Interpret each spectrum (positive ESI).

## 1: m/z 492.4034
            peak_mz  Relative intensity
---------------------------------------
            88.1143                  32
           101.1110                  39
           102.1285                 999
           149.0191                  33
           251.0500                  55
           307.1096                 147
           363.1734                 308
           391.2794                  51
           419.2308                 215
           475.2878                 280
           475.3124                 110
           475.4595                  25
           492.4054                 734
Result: Tentative composition C30H54NO4+. The call may need more than this one scan. Eluted at 248 s.

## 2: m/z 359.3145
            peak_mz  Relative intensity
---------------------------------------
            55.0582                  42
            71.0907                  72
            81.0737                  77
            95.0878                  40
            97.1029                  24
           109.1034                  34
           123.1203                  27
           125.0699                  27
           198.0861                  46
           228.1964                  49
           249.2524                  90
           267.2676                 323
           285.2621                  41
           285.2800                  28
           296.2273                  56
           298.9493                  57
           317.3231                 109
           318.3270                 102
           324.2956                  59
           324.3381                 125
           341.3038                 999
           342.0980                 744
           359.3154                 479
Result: Tentatively the lipid MG 18:0 (C21H42O4, [M+H]+). A better scan would help confirm this. Confidence 0.60. Eluted at 211 s.
Annotated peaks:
- 359.3154 = precursor
- 341.3038 = C21H41O3+
- 267.2676 = C18H35O+

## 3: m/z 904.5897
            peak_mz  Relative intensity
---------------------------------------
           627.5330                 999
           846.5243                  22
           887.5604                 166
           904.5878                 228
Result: Probably PI 38:4, C47H83O13P, as [M+NH4]+. Confidence 0.81. Eluted at 341 s.
Annotated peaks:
- 904.5878 = precursor
- 887.5604 = C47H84O13P+
- 627.5330 = C41H71O4+

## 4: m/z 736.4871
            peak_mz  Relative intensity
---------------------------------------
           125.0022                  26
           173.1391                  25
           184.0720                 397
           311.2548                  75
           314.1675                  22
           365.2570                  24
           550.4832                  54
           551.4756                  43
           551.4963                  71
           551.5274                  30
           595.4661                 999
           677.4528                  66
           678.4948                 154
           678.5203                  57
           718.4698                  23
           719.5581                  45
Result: Ion formula C41H71NO8P+; adduct and structure open. Eluted at 324 s.

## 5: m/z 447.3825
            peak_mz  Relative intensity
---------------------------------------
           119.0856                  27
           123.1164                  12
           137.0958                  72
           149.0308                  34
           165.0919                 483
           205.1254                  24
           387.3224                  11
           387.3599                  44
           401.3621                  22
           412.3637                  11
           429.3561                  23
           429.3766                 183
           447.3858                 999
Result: [M+H]+ of C29H50O3; a weak lead is Tocopherylquinone, CC1=C(C)C(=O)C(CCC(C)(O)CCCC(C)CCCC(C)CCCC(C)C)=C(C)C1=O or something close to it. Class: Prenol lipids. Confidence 0.54. Eluted at 232 s.
Structure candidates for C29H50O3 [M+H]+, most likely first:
- Tocopherylquinone, CC1=C(C)C(=O)C(CCC(C)(O)CCCC(C)CCCC(C)CCCC(C)C)=C(C)C1=O 54%
- 13-hydroxy-alpha-tocopherol, Cc1c(C)c2c(c(C)c1O)CCC(C)(CCCC(C)CCCC(C)CCCC(C)CO)O2 5%
- CC1=C(C)C2(O)OC(C)(CCCC(C)CCCC(C)CCCC(C)C)CCC2=C(C)C1=O 3%
- Cc1c(C)c2c(c(C)c1O)CCC(C)(CCCC(C)CCCC(C)CCCC(C)(C)O)O2 3%
- CC1=C(C)C2=C(CCC(C)(CCCC(C)CCCC(C)CCCC(C)C)O2)C(C)(O)C1=O 3%
- not listed 32%
Annotated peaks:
- 447.3858 = precursor
- 387.3599 = C27H47O+
- 165.0919 = C10H13O2+
- 137.0958 = C9H13O+
- 119.0856 = C9H11+

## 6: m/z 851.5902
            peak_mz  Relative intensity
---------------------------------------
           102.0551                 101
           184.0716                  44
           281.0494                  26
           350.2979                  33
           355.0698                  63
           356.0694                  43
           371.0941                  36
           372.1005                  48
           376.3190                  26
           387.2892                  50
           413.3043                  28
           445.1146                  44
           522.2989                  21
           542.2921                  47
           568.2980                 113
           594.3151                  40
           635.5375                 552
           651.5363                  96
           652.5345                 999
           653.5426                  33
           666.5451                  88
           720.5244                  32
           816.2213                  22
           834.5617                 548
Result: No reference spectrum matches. No confident formula. Losses from the precursor: NH3 to 834.5617. Small ions: 102.0551 C4H8NO2+. Eluted at 367 s.

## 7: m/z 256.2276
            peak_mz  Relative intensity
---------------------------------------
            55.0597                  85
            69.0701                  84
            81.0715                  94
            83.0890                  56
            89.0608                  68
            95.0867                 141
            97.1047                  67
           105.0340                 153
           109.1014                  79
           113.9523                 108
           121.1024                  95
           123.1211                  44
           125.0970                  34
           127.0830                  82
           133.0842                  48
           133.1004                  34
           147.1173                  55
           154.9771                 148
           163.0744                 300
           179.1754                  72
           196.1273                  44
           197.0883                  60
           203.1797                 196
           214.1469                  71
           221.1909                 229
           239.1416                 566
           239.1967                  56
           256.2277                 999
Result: Tentative composition C15H30NO2+. Eluted at 231 s.

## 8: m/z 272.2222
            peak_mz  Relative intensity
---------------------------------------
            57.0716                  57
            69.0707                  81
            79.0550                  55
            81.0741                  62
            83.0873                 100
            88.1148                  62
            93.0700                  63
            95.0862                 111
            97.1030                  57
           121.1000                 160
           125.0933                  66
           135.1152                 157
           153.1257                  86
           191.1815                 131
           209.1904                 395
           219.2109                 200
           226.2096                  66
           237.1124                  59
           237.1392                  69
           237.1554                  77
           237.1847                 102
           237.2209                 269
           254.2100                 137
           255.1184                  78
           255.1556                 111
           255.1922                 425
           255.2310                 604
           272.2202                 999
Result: Tentative composition C15H30NO3+. Another ion of the same compound would help confirm this. Eluted at 247 s.

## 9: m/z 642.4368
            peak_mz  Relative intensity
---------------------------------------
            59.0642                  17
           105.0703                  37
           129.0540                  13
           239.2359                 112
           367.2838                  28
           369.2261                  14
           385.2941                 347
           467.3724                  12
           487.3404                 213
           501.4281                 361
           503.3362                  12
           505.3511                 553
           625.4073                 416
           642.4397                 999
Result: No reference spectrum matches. Candidate ion formulas, none certain: C38H60NO7+ (92% of fragment height). Small ions: 105.0703 C8H9+. Eluted at 277 s.

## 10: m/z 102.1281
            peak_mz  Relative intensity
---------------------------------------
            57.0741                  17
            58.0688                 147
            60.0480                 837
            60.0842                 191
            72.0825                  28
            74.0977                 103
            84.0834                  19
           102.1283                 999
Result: Tentative composition C6H16N+. Possibly formed in the source. Some main peaks are unassigned, so the spectrum may be mixed. Eluted at 295 s.

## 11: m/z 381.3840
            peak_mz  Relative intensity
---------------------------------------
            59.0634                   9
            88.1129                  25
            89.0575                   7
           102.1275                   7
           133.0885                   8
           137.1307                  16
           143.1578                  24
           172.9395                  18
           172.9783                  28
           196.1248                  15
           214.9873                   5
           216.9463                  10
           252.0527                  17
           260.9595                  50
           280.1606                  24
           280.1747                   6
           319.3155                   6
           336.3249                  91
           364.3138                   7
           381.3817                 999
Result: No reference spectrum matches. No confident formula. Small ions: 102.1275 C6H16N+, 88.1129 C5H14N+. Eluted at 229 s.

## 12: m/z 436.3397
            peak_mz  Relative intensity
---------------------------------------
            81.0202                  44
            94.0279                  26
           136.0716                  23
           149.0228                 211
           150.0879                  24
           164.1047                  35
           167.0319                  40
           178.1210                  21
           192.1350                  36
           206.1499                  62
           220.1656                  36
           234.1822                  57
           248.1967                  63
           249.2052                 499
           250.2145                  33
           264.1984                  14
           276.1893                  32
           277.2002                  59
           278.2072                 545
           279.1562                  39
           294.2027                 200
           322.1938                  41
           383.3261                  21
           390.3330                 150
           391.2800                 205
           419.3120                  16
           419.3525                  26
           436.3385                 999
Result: Ion formula C26H46NO4+; adduct and structure open. A better scan would help confirm this. Eluted at 248 s.

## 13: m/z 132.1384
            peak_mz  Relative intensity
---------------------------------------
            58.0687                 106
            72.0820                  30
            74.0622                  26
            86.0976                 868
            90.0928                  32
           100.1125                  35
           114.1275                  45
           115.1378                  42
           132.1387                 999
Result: Tentative composition C7H18NO+. A better scan would help confirm this. Eluted at 298 s.

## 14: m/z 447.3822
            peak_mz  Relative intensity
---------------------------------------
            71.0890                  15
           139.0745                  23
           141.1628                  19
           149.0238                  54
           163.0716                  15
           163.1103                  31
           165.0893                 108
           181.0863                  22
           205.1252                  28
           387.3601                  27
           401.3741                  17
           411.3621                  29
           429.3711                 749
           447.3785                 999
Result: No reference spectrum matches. Candidate ion formulas, none certain: C29H51O3+ (53% of fragment height). If right, neutral C29H50O3, [M+H]+. Losses from the precursor: H2O to 429.3711. Eluted at 326 s.

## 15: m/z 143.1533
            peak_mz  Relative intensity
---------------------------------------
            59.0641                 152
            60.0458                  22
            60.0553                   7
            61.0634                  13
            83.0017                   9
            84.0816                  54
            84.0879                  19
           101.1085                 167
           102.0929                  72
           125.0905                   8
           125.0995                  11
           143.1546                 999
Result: Tentative composition C8H19N2+. The call may need more than this one scan. Eluted at 293 s.

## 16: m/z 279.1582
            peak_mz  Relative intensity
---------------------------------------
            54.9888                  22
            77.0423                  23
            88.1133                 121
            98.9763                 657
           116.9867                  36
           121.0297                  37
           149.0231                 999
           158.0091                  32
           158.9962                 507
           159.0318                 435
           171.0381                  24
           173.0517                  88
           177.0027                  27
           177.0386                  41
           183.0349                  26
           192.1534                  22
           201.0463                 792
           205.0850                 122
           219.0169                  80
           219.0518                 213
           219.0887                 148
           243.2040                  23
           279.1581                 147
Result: Reads as calcium adduct ion (CaC10H27N2O4+). Confidence 0.73. Eluted at 244 s.

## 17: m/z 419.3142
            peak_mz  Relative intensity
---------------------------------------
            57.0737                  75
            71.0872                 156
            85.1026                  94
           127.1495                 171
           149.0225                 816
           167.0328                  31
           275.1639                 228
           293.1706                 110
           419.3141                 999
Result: Tentative composition C26H43O4+. Another ion of the same compound would help confirm this. Confidence 0.74. Eluted at 288 s.
Annotated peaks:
- 419.3141 = precursor
- 275.1639 = C17H23O3+
- 149.0225 = C8H5O3+

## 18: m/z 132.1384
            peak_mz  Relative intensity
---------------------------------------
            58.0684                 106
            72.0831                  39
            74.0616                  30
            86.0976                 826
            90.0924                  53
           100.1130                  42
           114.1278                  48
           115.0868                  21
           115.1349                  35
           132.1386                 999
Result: Ion formula C7H18NO+; adduct and structure open. A better scan would help confirm this. Eluted at 239 s.

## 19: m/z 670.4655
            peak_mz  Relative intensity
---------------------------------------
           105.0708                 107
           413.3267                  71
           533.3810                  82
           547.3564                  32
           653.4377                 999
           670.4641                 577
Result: [M+NH4]+ of C40H60O7; a weak lead is CCCCCCCCCCCCCCCCCC(=O)OCC(O)C1OC(c2ccc(C)cc2)OC2COC(c3ccc(C)cc3)OC21 or something close to it. Confidence 0.59. Eluted at 342 s.
Structure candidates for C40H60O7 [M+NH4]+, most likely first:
- CCCCCCCCCCCCCCCCCC(=O)OCC(O)C1OC(c2ccc(C)cc2)OC2COC(c3ccc(C)cc3)OC21 59%
- not listed 41%
Annotated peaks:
- 670.4641 = precursor
- 653.4377 = C40H61O7+
- 533.3810 = C32H53O6+
- 413.3267 = C24H45O5+
- 105.0708 = C8H9+

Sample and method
Organism or sample type: Homo sapiens
Study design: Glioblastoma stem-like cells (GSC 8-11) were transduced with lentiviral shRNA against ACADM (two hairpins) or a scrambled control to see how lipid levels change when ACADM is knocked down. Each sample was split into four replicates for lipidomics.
Genotype: ACADM knockdown (shACADM4)
Material: cultured cells
Strain: GSC 8-11
Title: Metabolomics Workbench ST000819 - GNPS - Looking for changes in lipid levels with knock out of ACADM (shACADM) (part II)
